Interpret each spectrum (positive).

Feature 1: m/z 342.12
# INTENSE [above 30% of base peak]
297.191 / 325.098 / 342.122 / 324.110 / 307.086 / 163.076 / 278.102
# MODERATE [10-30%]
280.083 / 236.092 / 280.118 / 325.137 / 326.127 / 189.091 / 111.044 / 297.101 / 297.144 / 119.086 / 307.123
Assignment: Low-mass fragments fit 119.086 C9H11+. It comes off at 1.2 min.

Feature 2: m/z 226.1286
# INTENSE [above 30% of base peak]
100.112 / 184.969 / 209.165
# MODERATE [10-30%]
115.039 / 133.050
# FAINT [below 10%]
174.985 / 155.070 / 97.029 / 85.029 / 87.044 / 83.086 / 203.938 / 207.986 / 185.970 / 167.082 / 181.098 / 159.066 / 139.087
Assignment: Unknown. It comes off at 1.0 min.

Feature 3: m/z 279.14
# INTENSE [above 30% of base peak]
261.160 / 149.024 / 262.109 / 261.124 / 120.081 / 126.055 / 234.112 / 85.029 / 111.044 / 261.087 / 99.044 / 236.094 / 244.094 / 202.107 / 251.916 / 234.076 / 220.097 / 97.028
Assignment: Low-mass fragments fit 85.029 C4H5O2+. It comes off at 1.1 min.

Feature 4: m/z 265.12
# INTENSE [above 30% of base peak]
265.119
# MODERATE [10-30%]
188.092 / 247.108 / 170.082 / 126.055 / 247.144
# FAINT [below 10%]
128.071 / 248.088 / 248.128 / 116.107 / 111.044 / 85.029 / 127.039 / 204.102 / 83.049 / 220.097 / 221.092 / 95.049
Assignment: Low-mass fragments fit 85.029 C4H5O2+. It comes off at 1.1 min.

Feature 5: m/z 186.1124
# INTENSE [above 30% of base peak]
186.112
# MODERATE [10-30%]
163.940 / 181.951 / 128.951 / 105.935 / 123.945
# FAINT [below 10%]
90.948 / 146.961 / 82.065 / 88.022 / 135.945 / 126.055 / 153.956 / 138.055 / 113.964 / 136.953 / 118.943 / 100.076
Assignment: Low-mass fragments fit 82.065 C5H8N+. It comes off at 1.2 min.

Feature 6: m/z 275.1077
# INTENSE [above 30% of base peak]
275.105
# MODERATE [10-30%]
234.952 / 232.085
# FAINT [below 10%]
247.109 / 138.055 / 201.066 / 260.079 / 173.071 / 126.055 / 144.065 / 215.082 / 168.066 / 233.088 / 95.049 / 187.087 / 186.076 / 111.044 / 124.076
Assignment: Low-mass fragments fit 144.065 C6H10NO3+. It comes off at 1.1 min.

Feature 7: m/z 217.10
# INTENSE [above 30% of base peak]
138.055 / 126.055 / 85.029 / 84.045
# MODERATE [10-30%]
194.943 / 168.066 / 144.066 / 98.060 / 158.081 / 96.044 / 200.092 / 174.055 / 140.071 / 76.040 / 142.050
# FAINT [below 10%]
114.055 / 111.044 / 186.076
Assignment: Low-mass fragments fit 114.055 C5H8NO2+, 85.029 C4H5O2+, 84.045 C4H6NO+, 76.040 C2H6NO2+. It comes off at 1.1 min.

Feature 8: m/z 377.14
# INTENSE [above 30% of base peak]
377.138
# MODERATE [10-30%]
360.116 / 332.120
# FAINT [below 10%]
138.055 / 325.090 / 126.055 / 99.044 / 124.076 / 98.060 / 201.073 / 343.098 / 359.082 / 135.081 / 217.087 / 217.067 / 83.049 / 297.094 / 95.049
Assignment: Unknown. It comes off at 1.1 min.

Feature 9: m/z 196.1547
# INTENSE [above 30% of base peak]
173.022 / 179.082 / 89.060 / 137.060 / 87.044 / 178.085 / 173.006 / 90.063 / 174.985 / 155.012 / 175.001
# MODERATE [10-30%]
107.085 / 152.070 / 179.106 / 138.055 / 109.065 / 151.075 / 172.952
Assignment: No annotation. It comes off at 1.0 min.

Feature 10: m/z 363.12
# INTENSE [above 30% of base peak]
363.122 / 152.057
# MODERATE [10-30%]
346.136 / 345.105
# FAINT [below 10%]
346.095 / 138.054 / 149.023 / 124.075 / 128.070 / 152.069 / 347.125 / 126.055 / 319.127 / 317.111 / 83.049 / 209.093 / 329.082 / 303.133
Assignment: No annotation. It comes off at 1.1 min.

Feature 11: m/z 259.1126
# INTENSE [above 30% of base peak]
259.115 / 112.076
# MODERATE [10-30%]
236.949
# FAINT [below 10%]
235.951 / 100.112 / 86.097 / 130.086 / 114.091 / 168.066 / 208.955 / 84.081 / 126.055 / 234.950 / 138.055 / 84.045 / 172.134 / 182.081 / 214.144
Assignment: Low-mass fragments fit 100.112 C6H14N+, 86.097 C5H12N+, 84.081 C5H10N+, 84.045 C4H6NO+. It comes off at 1.2 min.

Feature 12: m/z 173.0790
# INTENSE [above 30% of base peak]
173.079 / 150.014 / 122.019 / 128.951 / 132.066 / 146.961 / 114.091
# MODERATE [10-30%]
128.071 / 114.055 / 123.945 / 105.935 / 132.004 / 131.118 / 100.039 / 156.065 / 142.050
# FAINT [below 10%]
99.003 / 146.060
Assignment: Low-mass fragments fit 142.050 C6H8NO3+, 132.066 C5H10NO3+, 114.055 C5H8NO2+, 100.039 C4H6NO2+. It comes off at 1.0 min.

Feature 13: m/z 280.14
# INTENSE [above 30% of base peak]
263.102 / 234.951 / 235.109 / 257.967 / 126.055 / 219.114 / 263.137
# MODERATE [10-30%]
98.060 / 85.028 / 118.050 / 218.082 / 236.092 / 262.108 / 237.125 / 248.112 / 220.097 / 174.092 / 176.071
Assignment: Low-mass fragments fit 118.050 C4H8NO3+, 85.028 C4H5O2+. It comes off at 1.0 min.

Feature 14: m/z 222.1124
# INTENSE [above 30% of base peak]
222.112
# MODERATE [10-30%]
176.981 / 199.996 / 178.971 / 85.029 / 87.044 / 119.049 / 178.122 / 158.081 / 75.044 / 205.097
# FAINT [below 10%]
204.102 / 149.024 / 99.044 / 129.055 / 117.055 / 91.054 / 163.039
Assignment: Low-mass fragments fit 117.055 C5H9O3+, 91.054 C7H7+, 87.044 C4H7O2+, 85.029 C4H5O2+, 75.044 C3H7O2+. It comes off at 1.1 min.

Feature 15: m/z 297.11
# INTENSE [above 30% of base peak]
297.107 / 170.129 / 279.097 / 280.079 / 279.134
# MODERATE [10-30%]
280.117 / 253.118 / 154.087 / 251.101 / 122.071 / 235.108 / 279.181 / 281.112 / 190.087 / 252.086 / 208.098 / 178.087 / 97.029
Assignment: No annotation. It comes off at 1.0 min.

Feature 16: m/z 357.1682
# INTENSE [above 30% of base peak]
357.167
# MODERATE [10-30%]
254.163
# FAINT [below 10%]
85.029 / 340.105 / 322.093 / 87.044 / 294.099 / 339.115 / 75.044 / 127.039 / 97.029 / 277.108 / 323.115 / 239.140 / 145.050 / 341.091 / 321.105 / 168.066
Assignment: Low-mass fragments fit 87.044 C4H7O2+, 85.029 C4H5O2+, 75.044 C3H7O2+. It comes off at 1.0 min.

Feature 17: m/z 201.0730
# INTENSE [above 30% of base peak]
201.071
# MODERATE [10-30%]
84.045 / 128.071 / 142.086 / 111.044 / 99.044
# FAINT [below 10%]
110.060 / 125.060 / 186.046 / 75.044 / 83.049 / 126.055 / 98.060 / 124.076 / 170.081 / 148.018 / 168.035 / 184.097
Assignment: Low-mass fragments fit 84.045 C4H6NO+, 75.044 C3H7O2+. It comes off at 1.1 min.

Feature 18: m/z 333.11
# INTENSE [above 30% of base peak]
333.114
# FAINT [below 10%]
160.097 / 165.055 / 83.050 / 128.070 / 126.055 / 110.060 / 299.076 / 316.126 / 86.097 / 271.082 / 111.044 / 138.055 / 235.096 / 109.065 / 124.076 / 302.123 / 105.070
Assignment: Low-mass fragments fit 105.070 C8H9+, 86.097 C5H12N+. It comes off at 1.2 min.

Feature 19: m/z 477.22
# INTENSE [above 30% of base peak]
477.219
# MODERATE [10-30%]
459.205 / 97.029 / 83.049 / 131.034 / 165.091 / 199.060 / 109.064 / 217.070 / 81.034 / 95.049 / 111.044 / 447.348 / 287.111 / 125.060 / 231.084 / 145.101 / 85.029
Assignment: Low-mass fragments fit 85.029 C4H5O2+. It comes off at 1.0 min.

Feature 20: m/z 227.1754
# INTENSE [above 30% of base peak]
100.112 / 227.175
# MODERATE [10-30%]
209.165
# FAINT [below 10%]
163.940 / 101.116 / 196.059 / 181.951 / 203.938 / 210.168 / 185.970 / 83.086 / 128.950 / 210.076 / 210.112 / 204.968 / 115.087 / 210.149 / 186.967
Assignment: Low-mass fragments fit 100.112 C6H14N+. It comes off at 1.2 min.

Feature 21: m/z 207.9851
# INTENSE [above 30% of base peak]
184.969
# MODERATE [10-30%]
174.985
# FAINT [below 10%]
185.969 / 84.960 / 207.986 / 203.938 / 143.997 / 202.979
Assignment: Reads as inorganic or metal-containing ion. It comes off at 1.1 min.

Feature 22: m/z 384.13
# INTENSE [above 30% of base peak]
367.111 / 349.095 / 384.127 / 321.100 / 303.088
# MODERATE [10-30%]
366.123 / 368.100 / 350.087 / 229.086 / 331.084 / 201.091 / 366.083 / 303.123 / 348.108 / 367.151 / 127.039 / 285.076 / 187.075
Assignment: Unassigned. It comes off at 1.1 min.

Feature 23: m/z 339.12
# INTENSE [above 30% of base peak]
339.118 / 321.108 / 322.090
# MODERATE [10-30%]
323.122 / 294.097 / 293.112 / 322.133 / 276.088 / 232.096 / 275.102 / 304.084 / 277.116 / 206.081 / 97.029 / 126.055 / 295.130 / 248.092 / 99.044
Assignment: Not annotated. It comes off at 1.1 min.

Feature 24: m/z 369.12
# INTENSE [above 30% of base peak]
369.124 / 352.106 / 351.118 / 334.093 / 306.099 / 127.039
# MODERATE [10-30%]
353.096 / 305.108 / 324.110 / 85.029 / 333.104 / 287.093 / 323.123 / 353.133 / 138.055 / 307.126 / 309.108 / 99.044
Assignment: Low-mass fragments fit 85.029 C4H5O2+. It comes off at 1.0 min.

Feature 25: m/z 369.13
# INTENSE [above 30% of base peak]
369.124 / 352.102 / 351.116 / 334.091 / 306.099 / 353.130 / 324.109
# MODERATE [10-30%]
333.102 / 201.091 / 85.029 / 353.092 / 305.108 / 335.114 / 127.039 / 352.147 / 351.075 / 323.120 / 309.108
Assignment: Low-mass fragments fit 85.029 C4H5O2+. It comes off at 1.1 min.

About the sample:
Source given for the study: environmental samples
MS platform: Q Exactive
Preparation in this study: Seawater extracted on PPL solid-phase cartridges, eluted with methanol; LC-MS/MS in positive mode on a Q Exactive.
Method: positive mode
Material: seawater dissolved organic matter
Extract: PPL solid-phase extraction
Title: Marine DOM Hawaii K-Bay Survey
